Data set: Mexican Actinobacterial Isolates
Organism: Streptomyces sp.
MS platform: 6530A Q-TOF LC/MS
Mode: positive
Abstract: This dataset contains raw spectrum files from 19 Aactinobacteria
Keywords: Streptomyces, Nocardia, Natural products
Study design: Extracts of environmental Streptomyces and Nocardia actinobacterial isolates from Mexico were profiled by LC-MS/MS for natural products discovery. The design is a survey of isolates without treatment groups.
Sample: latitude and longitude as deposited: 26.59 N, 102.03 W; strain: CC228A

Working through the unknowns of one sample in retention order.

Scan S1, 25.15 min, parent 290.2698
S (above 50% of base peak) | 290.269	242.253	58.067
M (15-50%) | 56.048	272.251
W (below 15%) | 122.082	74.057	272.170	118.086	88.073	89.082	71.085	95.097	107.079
Tentative composition C16H36NO3+. A better scan would help confirm this.

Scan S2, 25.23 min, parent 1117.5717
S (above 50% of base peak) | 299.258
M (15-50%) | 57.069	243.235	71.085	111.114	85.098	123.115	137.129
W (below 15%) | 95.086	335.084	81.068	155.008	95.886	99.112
A weak lead: LPI 15:0, C24H47O12P, [2M+H]+. This ion alone may not settle the call. Estimated probability 0.51.
Assigned peaks: m/z 57.069 C4H9+; m/z 71.085 C5H11+; m/z 81.068 C6H9+; m/z 95.086 C7H11+; m/z 243.235 C15H31O2+; m/z 299.258 C18H35O3+

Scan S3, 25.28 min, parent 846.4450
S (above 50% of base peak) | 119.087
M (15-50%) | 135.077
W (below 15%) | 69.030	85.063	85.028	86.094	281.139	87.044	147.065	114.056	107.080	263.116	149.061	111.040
By mass alone: 114.056 C5H8NO2+, 87.044 C4H7O2+. Formula: undetermined. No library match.

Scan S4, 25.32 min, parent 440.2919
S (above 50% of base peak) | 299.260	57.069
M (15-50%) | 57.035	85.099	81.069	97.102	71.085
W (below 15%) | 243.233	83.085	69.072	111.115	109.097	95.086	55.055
By mass alone: 97.102 C7H13+, 83.085 C6H11+, 71.085 C5H11+, 57.069 C4H9+, 57.035 C3H5O+, 55.055 C4H7+. Ranked ion formulas (unconfirmed): C24H43NO4P+ (score 0.48, explains 67%). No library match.

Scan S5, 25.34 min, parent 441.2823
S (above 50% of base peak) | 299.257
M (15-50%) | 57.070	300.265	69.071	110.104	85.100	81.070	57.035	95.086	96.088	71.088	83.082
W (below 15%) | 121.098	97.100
Losses from the precursor: C2H8NO4P to 300.265. By mass alone: 97.100 C7H13+, 95.086 C7H11+, 85.100 C6H13+, 81.070 C6H9+, 69.071 C5H9+, 57.070 C4H9+, 57.035 C3H5O+. Ranked ion formulas (unconfirmed): C24H41O7+ (score 0.17, explains 67%). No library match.

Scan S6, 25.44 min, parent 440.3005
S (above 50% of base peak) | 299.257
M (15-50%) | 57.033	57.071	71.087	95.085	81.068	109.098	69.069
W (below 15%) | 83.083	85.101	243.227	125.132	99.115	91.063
By mass alone: 125.132 C9H17+, 99.115 C7H15+, 85.101 C6H13+, 71.087 C5H11+, 69.069 C5H9+, 57.071 C4H9+, 57.033 C3H5O+. Formula: undetermined. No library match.

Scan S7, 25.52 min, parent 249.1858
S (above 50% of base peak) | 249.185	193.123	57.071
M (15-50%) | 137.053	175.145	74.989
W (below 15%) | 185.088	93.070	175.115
Tentatively 3',5'-Bis(tert-butyl)-4'-hydroxyacetophenone, CC(=O)c1cc(C(C)(C)C)c(O)c(C(C)(C)C)c1 (C16H24O2, [M+H]+). Estimated probability 0.52.
Structure candidates for C16H24O2 [M+H]+, most likely first: 3',5'-Bis(tert-butyl)-4'-hydroxyacetophenone, CC(=O)c1cc(C(C)(C)C)c(O)c(C(C)(C)C)c1 (0.52); 2,6-ditert-butyl-4-(1-hydroxyethenyl)phenol, C=C(O)c1cc(C(C)(C)C)c(O)c(C(C)(C)C)c1 (0.07); something else (0.41)
Assigned peaks: m/z 57.071 C4H9+ (loss of C12H16O2); m/z 93.070 C7H9+ (loss of C9H16O2); m/z 193.123 C12H17O2+ (loss of C4H8); m/z 249.185 C16H25O2+ precursor

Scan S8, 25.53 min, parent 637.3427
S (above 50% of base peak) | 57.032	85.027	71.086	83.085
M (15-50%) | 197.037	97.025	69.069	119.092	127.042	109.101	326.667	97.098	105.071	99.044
By mass alone: 83.085 C6H11+, 71.086 C5H11+, 69.069 C5H9+, 57.032 C3H5O+. Formula: undetermined. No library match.
